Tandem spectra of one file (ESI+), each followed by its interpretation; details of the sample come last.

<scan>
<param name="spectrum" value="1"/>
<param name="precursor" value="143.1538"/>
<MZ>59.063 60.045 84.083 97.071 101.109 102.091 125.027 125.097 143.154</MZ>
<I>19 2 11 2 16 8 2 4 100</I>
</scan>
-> Ion formula probably C8H19N2+. This spectrum alone may not be enough to confirm it. Elutes at 1074 s.

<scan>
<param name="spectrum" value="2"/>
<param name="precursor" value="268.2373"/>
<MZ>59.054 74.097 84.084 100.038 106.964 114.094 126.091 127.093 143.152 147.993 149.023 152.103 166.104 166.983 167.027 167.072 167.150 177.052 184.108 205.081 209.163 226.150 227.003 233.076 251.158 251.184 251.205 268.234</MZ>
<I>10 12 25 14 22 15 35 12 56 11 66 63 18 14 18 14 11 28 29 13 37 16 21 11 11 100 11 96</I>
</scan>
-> Neutral losses: C3H9N to 209.163. By mass alone: 74.097 C4H12N+. Elutes at 1080 s.

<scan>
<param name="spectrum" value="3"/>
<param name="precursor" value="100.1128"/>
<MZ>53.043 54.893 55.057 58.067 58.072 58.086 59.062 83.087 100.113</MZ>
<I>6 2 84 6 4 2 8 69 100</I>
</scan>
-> Ion formula C6H14N+; adduct and structure open. Elutes at 1087 s.

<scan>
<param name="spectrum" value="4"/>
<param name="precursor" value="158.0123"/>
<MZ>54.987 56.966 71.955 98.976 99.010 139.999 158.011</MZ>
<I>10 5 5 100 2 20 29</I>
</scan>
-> Likely inorganic or metal-containing ion. Elutes at 1087 s.

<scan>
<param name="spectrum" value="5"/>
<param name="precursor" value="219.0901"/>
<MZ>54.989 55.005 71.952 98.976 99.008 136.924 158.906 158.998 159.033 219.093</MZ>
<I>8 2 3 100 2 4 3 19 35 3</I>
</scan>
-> Likely metal adduct ion. Elutes at 1091 s.

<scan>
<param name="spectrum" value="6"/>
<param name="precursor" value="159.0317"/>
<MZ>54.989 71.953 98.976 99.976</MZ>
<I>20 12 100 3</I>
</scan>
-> Likely inorganic or metal-containing ion. Elutes at 1092 s.

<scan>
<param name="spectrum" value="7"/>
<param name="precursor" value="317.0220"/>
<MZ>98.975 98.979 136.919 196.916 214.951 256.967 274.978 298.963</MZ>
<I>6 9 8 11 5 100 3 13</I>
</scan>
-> Likely inorganic or metal-containing ion. Elutes at 1094 s.

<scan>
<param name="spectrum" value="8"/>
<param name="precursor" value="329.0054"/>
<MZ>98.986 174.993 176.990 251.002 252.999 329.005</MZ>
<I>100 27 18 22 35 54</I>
<ion>"C2H4KO2+" "C3H8KN2O2S+ (C7H6O2S lost)" "C6H6KN2S+ (C4H8O4S lost)" "" "" "C10H14KN2O4S2+ precursor"</ion>
</scan>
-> Ion C10H14KN2O4S2+, likely [M+K]+ of C10H14N2O4S2; structure open. A better scan would help confirm this. Elutes at 1096 s.

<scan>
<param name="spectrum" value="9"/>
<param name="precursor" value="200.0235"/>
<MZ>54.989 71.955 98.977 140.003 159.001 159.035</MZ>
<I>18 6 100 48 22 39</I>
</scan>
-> Probably not a sample metabolite as such: calcium adduct ion, CaC6H10NO4+. Elutes at 1098 s.

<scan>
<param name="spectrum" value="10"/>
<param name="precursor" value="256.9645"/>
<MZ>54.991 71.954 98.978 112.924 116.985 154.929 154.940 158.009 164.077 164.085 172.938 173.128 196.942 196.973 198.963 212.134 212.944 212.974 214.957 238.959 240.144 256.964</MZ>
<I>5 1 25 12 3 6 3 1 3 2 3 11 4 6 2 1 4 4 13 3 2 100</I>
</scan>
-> Likely inorganic or metal-containing ion. Elutes at 1099 s.

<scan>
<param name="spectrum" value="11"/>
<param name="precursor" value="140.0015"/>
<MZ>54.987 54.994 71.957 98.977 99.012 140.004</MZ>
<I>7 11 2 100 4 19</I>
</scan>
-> Likely inorganic or metal-containing ion. A better scan would help confirm this. Elutes at 1099 s.

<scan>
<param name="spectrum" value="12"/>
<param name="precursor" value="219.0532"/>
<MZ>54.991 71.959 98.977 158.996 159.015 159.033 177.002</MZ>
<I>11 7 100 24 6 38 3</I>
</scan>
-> Likely metal adduct ion. Elutes at 1101 s.

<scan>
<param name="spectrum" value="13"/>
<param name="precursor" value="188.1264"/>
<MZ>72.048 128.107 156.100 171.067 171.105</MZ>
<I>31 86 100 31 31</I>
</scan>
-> Ion formula C9H18NO3+; adduct and structure open. A better scan would help confirm this. Much of the strong signal is not assigned to this ion. Elutes at 1103 s.

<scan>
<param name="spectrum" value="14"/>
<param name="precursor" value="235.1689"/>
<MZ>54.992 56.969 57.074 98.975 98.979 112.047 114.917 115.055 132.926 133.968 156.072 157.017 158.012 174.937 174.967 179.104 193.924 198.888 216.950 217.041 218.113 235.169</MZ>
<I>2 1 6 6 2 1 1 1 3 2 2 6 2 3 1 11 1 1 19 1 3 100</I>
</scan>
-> Ion formula probably C15H23O2+. Elutes at 1105 s.

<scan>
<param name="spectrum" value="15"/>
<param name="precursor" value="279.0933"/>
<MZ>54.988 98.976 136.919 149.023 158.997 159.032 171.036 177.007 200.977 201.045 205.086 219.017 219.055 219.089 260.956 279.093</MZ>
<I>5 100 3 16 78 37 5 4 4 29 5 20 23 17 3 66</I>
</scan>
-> Ion formula C18H16OP+; adduct and structure open. Much of the strong signal is not assigned to this ion. Elutes at 1107 s.

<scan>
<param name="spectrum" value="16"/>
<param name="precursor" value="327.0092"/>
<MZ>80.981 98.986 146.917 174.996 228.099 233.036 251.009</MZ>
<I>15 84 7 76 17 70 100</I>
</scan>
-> Ion formula C9H19Cl3O4P+; adduct and structure open. A better scan would help confirm this. Elutes at 1109 s.

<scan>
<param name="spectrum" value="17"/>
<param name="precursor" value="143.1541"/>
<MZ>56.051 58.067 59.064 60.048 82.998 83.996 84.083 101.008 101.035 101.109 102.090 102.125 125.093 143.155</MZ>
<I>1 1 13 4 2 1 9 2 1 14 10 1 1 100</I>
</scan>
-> Neutral losses: C3H6 to 101.109. By mass alone: 101.109 C5H13N2+. Elutes at 1110 s.

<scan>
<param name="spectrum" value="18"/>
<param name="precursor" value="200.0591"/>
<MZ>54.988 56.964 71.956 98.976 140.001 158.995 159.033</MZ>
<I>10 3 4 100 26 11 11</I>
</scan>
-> Probably not a sample metabolite as such: calcium adduct ion, CaC7H14NO3+. Elutes at 1121 s.

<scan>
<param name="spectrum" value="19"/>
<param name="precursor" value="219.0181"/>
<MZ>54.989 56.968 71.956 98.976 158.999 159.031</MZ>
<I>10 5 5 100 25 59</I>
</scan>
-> Likely metal adduct ion. Elutes at 1121 s.

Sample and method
Sample metadata: material: lipid standards; method: positive ion mode; run type: standard
Project: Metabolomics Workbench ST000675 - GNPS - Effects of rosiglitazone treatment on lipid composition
Tags: Metabolomics Workbench, ST000675, MS analysis
MassIVE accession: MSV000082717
